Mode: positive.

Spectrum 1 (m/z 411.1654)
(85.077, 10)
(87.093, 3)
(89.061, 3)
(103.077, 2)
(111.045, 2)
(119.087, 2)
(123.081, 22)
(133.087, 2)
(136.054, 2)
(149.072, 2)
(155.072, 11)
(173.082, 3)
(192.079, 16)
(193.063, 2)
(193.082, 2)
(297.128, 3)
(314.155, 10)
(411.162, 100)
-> Small ions: 89.061 C4H9O2+, 85.077 C4H9N2+. Observed at 319 s.

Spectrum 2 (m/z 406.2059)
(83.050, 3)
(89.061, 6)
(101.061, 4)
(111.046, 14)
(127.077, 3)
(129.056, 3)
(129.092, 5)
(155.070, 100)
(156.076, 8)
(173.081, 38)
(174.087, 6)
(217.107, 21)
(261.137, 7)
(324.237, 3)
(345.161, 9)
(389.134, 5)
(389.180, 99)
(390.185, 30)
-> Neutral losses: NH3 to 389.180. Peaks explained: 389.180 C18H29O9+, 173.081 C8H13O4+. Tentatively 1,4,7,14,17-pentaoxacyclotricosane-8,13,18,23-tetrone, O=C1CCCCC(=O)OCCOC(=O)CCCCC(=O)OCCOCCO1 or a related isomer (C18H28O9, [M+NH4]+). Class: Carboxylic acids and derivatives. Observed at 320 s.
Chance of each structure for C18H28O9 [M+NH4]+: 1,4,7,14,17-pentaoxacyclotricosane-8,13,18,23-tetrone, O=C1CCCCC(=O)OCCOC(=O)CCCCC(=O)OCCOCCO1 0.38 | other 0.62

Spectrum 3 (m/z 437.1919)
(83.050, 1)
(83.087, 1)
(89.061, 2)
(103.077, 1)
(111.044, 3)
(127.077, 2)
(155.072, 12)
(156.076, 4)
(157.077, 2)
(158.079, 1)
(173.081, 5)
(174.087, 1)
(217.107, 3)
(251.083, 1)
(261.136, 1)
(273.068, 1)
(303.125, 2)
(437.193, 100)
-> Best ion formula, uncertain: C24H30NaO6+. Another ion of the same compound would help confirm this. Observed at 324 s.

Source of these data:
Organism or sample type: Homo sapiens
MS platform: Q Exactive
Study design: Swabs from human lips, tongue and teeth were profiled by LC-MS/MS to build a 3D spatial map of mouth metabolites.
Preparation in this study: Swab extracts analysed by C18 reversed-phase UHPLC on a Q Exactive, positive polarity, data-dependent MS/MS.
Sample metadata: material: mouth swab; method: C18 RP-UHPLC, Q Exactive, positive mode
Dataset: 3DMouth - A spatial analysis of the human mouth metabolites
